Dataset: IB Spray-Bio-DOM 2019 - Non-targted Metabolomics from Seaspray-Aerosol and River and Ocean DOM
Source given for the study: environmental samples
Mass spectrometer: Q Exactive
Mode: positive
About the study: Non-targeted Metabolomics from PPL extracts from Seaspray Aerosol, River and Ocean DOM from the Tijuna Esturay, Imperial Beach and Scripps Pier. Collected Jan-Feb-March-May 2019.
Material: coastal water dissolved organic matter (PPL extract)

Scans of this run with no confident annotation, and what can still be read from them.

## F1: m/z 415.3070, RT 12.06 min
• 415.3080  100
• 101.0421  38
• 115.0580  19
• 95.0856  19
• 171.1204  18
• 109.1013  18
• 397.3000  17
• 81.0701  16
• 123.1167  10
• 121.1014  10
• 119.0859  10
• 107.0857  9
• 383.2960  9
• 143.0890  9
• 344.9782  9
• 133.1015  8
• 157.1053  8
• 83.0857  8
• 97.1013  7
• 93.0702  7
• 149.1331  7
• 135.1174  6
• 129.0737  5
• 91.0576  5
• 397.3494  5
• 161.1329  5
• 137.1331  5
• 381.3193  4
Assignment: Losses from the precursor: H2S to 381.3193. Low-mass fragments fit 161.1329 C12H17+, 149.1331 C11H17+, 137.1331 C10H17+, 135.1174 C10H15+, 123.1167 C9H15+, 121.1014 C9H13+, 119.0859 C9H11+, 109.1013 C8H13+, 107.0857 C8H11+, 97.1013 C7H13+, 95.0856 C7H11+, 93.0702 C7H9+, 83.0857 C6H11+, 81.0701 C6H9+. Formula candidates: C24H47OS2+ 0.22.

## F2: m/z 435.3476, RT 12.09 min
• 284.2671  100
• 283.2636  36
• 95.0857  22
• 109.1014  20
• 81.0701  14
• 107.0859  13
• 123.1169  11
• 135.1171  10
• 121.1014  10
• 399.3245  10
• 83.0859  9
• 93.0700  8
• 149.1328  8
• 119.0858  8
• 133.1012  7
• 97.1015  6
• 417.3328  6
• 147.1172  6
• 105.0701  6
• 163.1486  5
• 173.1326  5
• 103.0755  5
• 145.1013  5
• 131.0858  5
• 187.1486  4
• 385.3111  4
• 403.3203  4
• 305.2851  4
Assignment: Composition C27H47O4+; not identified further. (p = 0.94).
Peak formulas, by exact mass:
  81.0701 C6H9+
  83.0859 C6H11+
  93.0700 C7H9+
  95.0857 C7H11+
  97.1015 C7H13+
  103.0755 C5H11O2+
  105.0701 C8H9+
  107.0859 C8H11+
  109.1014 C8H13+
  119.0858 C9H11+
  121.1014 C9H13+
  123.1169 C9H15+
  131.0858 C10H11+
  135.1171 C10H15+
  145.1013 C11H13+
  147.1172 C11H15+
  149.1328 C11H17+
  163.1486 C12H19+
  173.1326 C13H17+
  187.1486 C14H19+
  283.2636 C18H35O2+
  385.3111 C26H41O2+
  403.3203 C26H43O3+

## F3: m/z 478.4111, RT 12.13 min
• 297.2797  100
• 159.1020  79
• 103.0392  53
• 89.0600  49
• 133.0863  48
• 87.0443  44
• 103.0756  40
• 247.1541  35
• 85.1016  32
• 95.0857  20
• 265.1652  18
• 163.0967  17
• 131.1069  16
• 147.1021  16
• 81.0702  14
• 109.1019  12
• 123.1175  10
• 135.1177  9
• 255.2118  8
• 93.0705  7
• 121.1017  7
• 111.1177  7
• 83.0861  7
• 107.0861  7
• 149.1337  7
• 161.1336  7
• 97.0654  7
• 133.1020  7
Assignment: Likely formula C26H52O6 ([M+NH4]+, ion C26H56NO6+). (p = 0.94).
Peak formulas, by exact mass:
  81.0702 C6H9+
  83.0861 C6H11+
  85.1016 C6H13+
  87.0443 C4H7O2+
  93.0705 C7H9+
  95.0857 C7H11+
  97.0654 C6H9O+
  103.0392 C4H7O3+
  103.0756 C5H11O2+
  107.0861 C8H11+
  109.1019 C8H13+
  111.1177 C8H15+
  121.1017 C9H13+
  123.1175 C9H15+
  131.1069 C7H15O2+
  135.1177 C10H15+
  147.1021 C7H15O3+
  159.1020 C8H15O3+
  161.1336 C12H17+
  163.0967 C7H15O4+
  247.1541 C12H23O5+
  255.2118 C19H27+
  265.1652 C12H25O6+

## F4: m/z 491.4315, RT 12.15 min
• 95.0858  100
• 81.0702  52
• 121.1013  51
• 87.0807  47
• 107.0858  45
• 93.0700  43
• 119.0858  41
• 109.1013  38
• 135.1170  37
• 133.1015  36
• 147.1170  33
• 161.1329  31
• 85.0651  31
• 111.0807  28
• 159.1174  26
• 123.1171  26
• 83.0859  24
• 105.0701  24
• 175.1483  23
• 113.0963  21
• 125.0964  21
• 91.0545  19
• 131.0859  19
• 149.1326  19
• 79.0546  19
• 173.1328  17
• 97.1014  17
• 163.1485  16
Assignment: Formula candidates: C28H59O6+ 0.80. If right, neutral C28H58O6, [M+H]+. Assuming C28H59O6+: peaks explained: 175.1483 C13H19+, 173.1328 C13H17+, 163.1485 C12H19+, 161.1329 C12H17+, 159.1174 C12H15+, 149.1326 C11H17+, 147.1170 C11H15+, 135.1170 C10H15+, 131.0859 C10H11+, 125.0964 C8H13O+, 123.1171 C9H15+, 121.1013 C9H13+, 119.0858 C9H11+, 113.0963 C7H13O+, 111.0807 C7H11O+, 109.1013 C8H13+, 107.0858 C8H11+, 105.0701 C8H9+, 97.1014 C7H13+, 95.0858 C7H11+, 93.0700 C7H9+, 91.0545 C7H7+, 87.0807 C5H11O+, 85.0651 C5H9O+, 83.0859 C6H11+, 81.0702 C6H9+, 79.0546 C6H7+.

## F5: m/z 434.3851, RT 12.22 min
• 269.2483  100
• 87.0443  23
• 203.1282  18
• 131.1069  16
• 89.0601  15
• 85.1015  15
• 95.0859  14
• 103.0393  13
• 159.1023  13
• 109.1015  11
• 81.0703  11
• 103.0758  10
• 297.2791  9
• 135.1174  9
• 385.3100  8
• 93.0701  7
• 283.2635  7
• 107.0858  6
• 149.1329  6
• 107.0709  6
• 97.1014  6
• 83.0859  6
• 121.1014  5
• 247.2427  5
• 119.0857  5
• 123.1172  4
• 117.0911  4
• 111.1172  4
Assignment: Best ion formula, uncertain: C24H52NO5+. Class: Organooxygen compounds. This scan alone may not settle the call. (p = 0.89).
Peak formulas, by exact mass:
  81.0703 C6H9+
  83.0859 C6H11+
  85.1015 C6H13+
  87.0443 C4H7O2+
  93.0701 C7H9+
  95.0859 C7H11+
  97.1014 C7H13+
  103.0393 C4H7O3+
  103.0758 C5H11O2+
  107.0709 C4H11O3+
  107.0858 C8H11+
  109.1015 C8H13+
  111.1172 C8H15+
  117.0911 C6H13O2+
  119.0857 C9H11+
  121.1014 C9H13+
  123.1172 C9H15+
  131.1069 C7H15O2+
  135.1174 C10H15+
  149.1329 C11H17+
  159.1023 C8H15O3+
  203.1282 C10H19O4+

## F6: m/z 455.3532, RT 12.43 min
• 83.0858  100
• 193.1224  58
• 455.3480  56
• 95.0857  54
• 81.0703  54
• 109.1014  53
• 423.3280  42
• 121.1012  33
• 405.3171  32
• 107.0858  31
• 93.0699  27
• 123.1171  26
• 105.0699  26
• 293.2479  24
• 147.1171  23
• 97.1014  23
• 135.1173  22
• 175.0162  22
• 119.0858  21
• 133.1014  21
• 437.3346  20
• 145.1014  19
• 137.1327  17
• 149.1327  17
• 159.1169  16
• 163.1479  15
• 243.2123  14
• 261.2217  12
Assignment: Losses from the precursor: CH4O to 423.3280. Formula candidates: C30H47O3+ 0.55. Assuming C30H47O3+: main product ions: 293.2479 C19H33O2+, 261.2217 C18H29O+, 193.1224 C12H17O2+, 163.1479 C12H19+, 159.1169 C12H15+, 149.1327 C11H17+, 147.1171 C11H15+, 145.1014 C11H13+, 137.1327 C10H17+, 135.1173 C10H15+, 123.1171 C9H15+, 121.1012 C9H13+, 119.0858 C9H11+, 109.1014 C8H13+, 107.0858 C8H11+, 105.0699 C8H9+, 97.1014 C7H13+, 95.0857 C7H11+, 93.0699 C7H9+, 83.0858 C6H11+, 81.0703 C6H9+. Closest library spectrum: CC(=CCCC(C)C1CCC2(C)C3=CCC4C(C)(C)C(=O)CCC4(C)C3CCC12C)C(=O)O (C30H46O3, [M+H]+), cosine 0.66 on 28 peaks; too weak to name it. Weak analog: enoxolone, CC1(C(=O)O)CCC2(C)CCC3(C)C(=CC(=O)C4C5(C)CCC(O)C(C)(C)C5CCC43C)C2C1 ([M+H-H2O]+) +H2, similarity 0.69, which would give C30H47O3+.

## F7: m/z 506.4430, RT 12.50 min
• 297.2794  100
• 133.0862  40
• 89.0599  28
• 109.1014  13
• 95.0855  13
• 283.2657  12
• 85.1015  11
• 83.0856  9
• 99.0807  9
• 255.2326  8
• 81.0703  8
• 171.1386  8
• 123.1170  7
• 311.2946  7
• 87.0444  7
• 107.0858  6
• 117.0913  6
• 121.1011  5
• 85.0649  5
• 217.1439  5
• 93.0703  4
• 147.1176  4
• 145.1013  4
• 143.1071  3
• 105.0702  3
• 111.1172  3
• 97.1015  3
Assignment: Best ion formula, uncertain: C28H60NO6+. Some main peaks are unassigned, so the spectrum may be mixed.

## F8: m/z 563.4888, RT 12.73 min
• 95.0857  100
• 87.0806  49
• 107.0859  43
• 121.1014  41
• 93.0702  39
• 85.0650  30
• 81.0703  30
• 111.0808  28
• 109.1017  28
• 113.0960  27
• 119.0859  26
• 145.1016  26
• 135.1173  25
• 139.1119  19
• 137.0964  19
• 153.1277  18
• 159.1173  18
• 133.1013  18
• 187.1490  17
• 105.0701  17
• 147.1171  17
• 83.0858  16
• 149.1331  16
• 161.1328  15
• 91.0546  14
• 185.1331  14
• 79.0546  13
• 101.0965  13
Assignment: Formula candidates: C32H67O7+ 0.73. If right, neutral C32H66O7, [M+H]+. Assuming C32H67O7+: assigned ions: 187.1490 C14H19+, 185.1331 C14H17+, 161.1328 C12H17+, 159.1173 C12H15+, 153.1277 C10H17O+, 149.1331 C11H17+, 147.1171 C11H15+, 145.1016 C11H13+, 139.1119 C9H15O+, 137.0964 C9H13O+, 135.1173 C10H15+, 121.1014 C9H13+, 119.0859 C9H11+, 113.0960 C7H13O+, 111.0808 C7H11O+, 109.1017 C8H13+, 107.0859 C8H11+, 105.0701 C8H9+, 101.0965 C6H13O+, 95.0857 C7H11+, 93.0702 C7H9+, 91.0546 C7H7+, 87.0806 C5H11O+, 85.0650 C5H9O+, 83.0858 C6H11+, 81.0703 C6H9+, 79.0546 C6H7+.

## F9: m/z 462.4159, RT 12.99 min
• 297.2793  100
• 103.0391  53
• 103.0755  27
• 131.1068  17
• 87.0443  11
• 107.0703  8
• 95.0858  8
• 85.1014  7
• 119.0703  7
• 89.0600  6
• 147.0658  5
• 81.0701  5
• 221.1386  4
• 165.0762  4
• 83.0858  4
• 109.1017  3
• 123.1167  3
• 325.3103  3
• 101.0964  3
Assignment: Likely formula C26H52O5 ([M+NH4]+, ion C26H56NO5+). (p = 0.87).
Peak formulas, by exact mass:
  81.0701 C6H9+
  83.0858 C6H11+
  85.1014 C6H13+
  87.0443 C4H7O2+
  95.0858 C7H11+
  103.0391 C4H7O3+
  103.0755 C5H11O2+
  107.0703 C4H11O3+
  119.0703 C5H11O3+
  131.1068 C7H15O2+
  147.0658 C6H11O4+
  165.0762 C6H13O5+

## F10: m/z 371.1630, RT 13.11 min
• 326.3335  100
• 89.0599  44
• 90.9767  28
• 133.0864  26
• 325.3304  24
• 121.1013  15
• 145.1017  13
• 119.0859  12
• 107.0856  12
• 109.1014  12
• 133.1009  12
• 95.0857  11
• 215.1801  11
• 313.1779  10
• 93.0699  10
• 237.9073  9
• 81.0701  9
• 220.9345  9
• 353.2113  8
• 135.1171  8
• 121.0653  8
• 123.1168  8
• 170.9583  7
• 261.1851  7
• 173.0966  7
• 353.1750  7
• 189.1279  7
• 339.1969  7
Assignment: Low-mass fragments fit 145.1017 C11H13+, 135.1171 C10H15+, 123.1168 C9H15+, 121.1013 C9H13+, 121.0653 C8H9O+, 119.0859 C9H11+, 109.1014 C8H13+, 107.0856 C8H11+, 95.0857 C7H11+, 93.0699 C7H9+, 89.0599 C4H9O2+, 81.0701 C6H9+. Often a marker: 89.0599 (polyethylene glycol unit); isomers are possible.

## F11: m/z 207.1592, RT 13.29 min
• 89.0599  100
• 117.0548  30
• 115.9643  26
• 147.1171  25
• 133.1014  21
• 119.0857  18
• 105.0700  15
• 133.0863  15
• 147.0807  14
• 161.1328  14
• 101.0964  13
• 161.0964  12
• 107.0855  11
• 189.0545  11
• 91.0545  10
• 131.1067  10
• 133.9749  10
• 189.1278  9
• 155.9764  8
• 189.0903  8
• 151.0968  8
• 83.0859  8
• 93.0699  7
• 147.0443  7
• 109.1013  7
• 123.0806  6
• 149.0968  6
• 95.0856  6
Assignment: Tentatively Triethylene glycol monobutyl ether, CCCCOCCOCCOCCO (C10H22O4, [M+H]+). Class: Organooxygen compounds. (p = 0.53).
Peak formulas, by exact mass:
  83.0859 C6H11+
  89.0599 C4H9O2+
  91.0545 C7H7+
  93.0699 C7H9+
  95.0856 C7H11+
  101.0964 C6H13O+
  105.0700 C8H9+
  107.0855 C8H11+
  109.1013 C8H13+
  119.0857 C9H11+
  123.0806 C8H11O+
  131.1067 C7H15O2+
  151.0968 C6H15O4+
Chance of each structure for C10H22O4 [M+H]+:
  Triethylene glycol monobutyl ether, CCCCOCCOCCOCCO 0.53
  none of these 0.47

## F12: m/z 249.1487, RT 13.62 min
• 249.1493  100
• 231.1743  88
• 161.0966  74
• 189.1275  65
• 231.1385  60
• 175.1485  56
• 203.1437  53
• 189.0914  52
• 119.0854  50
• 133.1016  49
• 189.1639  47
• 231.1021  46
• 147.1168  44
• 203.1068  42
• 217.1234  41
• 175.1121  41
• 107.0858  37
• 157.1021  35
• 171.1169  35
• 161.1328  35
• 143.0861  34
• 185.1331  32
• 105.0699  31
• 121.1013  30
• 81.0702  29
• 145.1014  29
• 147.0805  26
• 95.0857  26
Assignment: Likely formula C15H20O3 ([M+H]+, ion C15H21O3+). Class: Prenol lipids. (p = 0.94).
Peak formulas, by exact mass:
  81.0702 C6H9+
  95.0857 C7H11+
  105.0699 C8H9+
  107.0858 C8H11+
  119.0854 C9H11+
  121.1013 C9H13+
  143.0861 C11H11+
  145.1014 C11H13+
  147.0805 C10H11O+
  147.1168 C11H15+
  157.1021 C12H13+
  161.0966 C11H13O+
  161.1328 C12H17+
  171.1169 C13H15+
  175.1121 C12H15O+
  175.1485 C13H19+
  185.1331 C14H17+
  189.0914 C12H13O2+
  189.1275 C13H17O+
  203.1068 C13H15O2+
  203.1437 C14H19O+
  217.1234 C14H17O2+
  231.1385 C15H19O2+
  249.1493 C15H21O3+ precursor

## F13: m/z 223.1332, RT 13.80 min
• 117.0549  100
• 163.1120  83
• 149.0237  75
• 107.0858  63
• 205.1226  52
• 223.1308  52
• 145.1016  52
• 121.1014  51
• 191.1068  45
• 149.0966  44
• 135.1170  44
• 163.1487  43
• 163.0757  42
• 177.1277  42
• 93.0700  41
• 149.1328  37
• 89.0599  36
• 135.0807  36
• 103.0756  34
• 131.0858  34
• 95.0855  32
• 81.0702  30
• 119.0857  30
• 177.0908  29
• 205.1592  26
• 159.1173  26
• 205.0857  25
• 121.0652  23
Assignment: Losses from the precursor: H2O to 205.1226, CH4O to 191.1068, CH2O2 to 177.1277, C2H4O2 to 163.1120. Low-mass fragments fit 163.1487 C12H19+, 163.1120 C11H15O+, 159.1173 C12H15+, 149.1328 C11H17+, 149.0966 C10H13O+, 145.1016 C11H13+, 135.1170 C10H15+, 135.0807 C9H11O+, 131.0858 C10H11+, 121.1014 C9H13+, 121.0652 C8H9O+, 119.0857 C9H11+, 117.0549 C5H9O3+, 107.0858 C8H11+, 103.0756 C5H11O2+, 95.0855 C7H11+, 93.0700 C7H9+, 89.0599 C4H9O2+, 81.0702 C6H9+. Often a marker: 89.0599 (polyethylene glycol unit); isomers are possible.
